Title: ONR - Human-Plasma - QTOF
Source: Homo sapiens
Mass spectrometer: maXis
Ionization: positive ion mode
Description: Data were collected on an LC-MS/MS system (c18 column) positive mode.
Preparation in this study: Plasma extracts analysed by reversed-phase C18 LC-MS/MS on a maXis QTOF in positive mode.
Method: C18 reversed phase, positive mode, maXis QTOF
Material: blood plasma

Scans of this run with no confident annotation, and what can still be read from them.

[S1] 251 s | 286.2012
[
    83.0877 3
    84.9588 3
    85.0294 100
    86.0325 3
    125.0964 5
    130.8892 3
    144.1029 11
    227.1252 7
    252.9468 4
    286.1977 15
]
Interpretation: Ion formula C15H28NO4+; adduct and structure open. Likely class: Fatty Acyls. This scan alone may not settle the call. Estimated probability 0.95.
Annotated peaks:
85.0294 C4H5O2+
125.0964 C8H13O+
144.1029 C7H14NO2+

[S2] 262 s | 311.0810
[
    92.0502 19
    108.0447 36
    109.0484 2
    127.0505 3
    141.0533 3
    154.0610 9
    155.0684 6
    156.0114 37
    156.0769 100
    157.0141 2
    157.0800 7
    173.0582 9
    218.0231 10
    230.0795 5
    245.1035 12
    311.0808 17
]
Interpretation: Likely Sulfadimethoxine, COc1cc(NS(=O)(=O)c2ccc(N)cc2)nc(OC)n1 (C12H14N4O4S, [M+H]+). Estimated probability 0.79.
Annotated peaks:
92.0502 C6H6N+
108.0447 C6H6NO+
154.0610 C6H8N3O2+
156.0114 C6H6NO2S+
156.0769 C6H10N3O2+
218.0231 C6H8N3O4S+
245.1035 C12H13N4O2+
311.0808 precursor
Possible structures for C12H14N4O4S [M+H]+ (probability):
79% Sulfadimethoxine, COc1cc(NS(=O)(=O)c2ccc(N)cc2)nc(OC)n1
9% sulphamoprine, COc1cc(OC)nc(NS(=O)(=O)c2ccc(N)cc2)n1
5% Sulfadoxine, COc1ncnc(NS(=O)(=O)c2ccc(N)cc2)c1OC
7% something else

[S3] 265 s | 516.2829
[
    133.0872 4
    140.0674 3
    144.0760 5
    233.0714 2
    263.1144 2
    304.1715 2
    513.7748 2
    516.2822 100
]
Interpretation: Best ion formula, uncertain: C22H46NO10S+. This scan alone may not settle the call.

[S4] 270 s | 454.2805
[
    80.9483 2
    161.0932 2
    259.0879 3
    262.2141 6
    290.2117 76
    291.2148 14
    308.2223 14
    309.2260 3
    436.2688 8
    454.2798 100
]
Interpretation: C24H40NO7+; most likely C24H39NO7 as [M+H]+. No structure assigned. Estimated probability 0.86.
Annotated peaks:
290.2117 C18H28NO2+
308.2223 C18H30NO3+
436.2688 C24H38NO6+
454.2798 precursor

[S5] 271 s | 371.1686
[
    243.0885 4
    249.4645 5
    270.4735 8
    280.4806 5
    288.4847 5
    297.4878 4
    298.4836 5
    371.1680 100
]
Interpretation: Best ion formula, uncertain: C16H28NaO8+. This ion alone may not settle the call.

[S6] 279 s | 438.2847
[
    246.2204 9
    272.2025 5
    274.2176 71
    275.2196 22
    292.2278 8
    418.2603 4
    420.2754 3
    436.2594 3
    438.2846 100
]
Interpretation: Best ion formula, uncertain: C24H40NO6+. Estimated probability 0.57.
Annotated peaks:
274.2176 C18H28NO+
292.2278 C18H30NO2+
420.2754 C24H38NO5+
438.2846 precursor

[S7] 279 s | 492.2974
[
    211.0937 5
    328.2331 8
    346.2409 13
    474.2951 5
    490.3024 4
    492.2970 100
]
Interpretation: Best ion formula, uncertain: C27H42NO7+. This scan alone may not settle the call.

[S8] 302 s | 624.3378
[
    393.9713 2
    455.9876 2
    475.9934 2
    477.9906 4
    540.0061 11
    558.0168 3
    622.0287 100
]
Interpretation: Best ion formula, uncertain: C32H50NO11+. This spectrum alone may not be enough to confirm it. Some main peaks are unassigned, so the spectrum may be mixed.

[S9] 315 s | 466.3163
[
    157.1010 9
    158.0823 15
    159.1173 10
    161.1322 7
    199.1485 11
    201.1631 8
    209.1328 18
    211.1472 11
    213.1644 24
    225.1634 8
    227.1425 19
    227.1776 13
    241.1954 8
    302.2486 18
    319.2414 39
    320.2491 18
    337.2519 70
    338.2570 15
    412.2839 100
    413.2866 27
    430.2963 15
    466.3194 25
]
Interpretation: Likely glycocholic acid, CC(CCC(=O)NCC(=O)O)C1CCC2C3C(O)CC4CC(O)CCC4(C)C3CC(O)C12C (C26H43NO6, [M+H]+). Likely class: Steroids and steroid derivatives. Estimated probability 0.88.
Annotated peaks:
157.1010 C12H13+
158.0823 C7H12NO3+
159.1173 C12H15+
161.1322 C12H17+
199.1485 C15H19+
201.1631 C15H21+
209.1328 C16H17+
213.1644 C16H21+
225.1634 C17H21+
227.1425 C16H19O+
241.1954 C18H25+
302.2486 C20H32NO+
319.2414 C24H31+
412.2839 C26H38NO3+
430.2963 C26H40NO4+
466.3194 precursor
Possible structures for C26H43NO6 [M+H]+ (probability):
88% glycocholic acid, CC(CCC(=O)NCC(=O)O)C1CCC2C3C(O)CC4CC(O)CCC4(C)C3CC(O)C12C
12% something else

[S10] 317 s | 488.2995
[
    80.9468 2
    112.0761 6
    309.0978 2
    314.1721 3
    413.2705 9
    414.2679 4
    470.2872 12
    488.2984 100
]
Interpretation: Likely glycocholic acid, CC(CCC(=O)NCC(=O)O)C1CCC2C3C(O)CC4CC(O)CCC4(C)C3CC(O)C12C or a close isomer (C26H43NO6, [M+Na]+). Likely class: Steroids and steroid derivatives. Estimated probability 0.75.
Annotated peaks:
112.0761 C6H10NO+
314.1721 C17H25NNaO3+
413.2705 C26H37O4+
470.2872 C26H41NNaO5+
488.2984 precursor
Possible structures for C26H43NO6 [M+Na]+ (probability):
36% glycocholic acid, CC(CCC(=O)NCC(=O)O)C1CCC2C3C(O)CC4CC(O)CCC4(C)C3CC(O)C12C
11% CC(CCC(=O)NCC(=O)O)C1CCC2C3CC(O)C4CC(O)CCC4(C)C3CC(O)C12C
5% CC(CCC(=O)NCC(=O)O)C1CCC2C3(O)CCC4CC(O)CCC4(C)C3CC(O)C12C
48% something else

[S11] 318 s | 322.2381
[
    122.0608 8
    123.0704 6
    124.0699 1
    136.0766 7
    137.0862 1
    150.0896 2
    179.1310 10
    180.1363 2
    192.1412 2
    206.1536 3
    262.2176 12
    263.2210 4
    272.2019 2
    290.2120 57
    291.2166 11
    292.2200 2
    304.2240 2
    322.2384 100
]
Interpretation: Tentatively methyl 12-(5-hydroxy-6-methyl-2-pyridinyl)dodecanoate, COC(=O)CCCCCCCCCCCc1ccc(O)c(C)n1 or a related isomer (C19H31NO3, [M+H]+). Estimated probability 0.50.
Annotated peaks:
122.0608 C7H8NO+
136.0766 C8H10NO+
179.1310 C11H17NO+•
206.1536 C13H20NO+
262.2176 C17H28NO+
290.2120 C18H28NO2+
322.2384 precursor
Possible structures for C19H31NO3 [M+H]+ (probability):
27% methyl 12-(5-hydroxy-6-methyl-2-pyridinyl)dodecanoate, COC(=O)CCCCCCCCCCCc1ccc(O)c(C)n1
73% something else

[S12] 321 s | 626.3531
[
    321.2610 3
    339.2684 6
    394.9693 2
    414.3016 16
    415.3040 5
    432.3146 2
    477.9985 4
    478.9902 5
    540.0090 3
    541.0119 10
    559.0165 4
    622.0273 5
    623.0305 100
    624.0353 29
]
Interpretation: C32H52NO11+; most likely C32H51NO11 as [M+H]+. No structure assigned. Some main peaks are unassigned, so the spectrum may be mixed.

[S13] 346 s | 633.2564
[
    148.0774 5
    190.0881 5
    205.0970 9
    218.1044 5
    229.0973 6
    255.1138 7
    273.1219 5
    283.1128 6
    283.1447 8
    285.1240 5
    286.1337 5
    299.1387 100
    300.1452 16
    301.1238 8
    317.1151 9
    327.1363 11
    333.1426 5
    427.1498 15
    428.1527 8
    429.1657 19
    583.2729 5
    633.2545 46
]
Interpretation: Best ion formula, uncertain: C33H37N4O9+. Estimated probability 0.66.
Annotated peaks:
205.0970 C11H13N2O2+
229.0973 C13H13N2O2+
255.1138 C15H15N2O2+
283.1128 C21H15O+
283.1447 C17H19N2O2+
285.1240 C16H17N2O3+
286.1337 C19H16N3+
299.1387 C17H19N2O3+
300.1452 C14H22NO6+
327.1363 C21H17N3O+•
427.1498 C22H23N2O7+
429.1657 C22H25N2O7+
633.2545 precursor

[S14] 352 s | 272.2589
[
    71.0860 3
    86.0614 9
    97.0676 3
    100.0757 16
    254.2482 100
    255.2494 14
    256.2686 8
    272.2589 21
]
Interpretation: C16H34NO2+; most likely C16H33NO2 as [M+H]+. No structure assigned. Estimated probability 0.81.
Annotated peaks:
100.0757 C5H10NO+
254.2482 C16H32NO+
272.2589 precursor
Possible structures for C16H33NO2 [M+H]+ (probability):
11% CCCCCCCCCCCCN1CCOC(O)C1 (in silico)
89% something else

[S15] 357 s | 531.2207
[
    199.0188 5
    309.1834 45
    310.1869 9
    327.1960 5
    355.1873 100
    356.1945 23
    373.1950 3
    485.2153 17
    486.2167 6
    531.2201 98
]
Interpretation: C26H36NaO10+; most likely C26H36O10 as [M+Na]+. No structure assigned. Estimated probability 0.90.
Annotated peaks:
309.1834 C19H26NaO2+
327.1960 C21H27O3+
355.1873 C20H28NaO4+
485.2153 C25H34NaO8+
531.2201 precursor
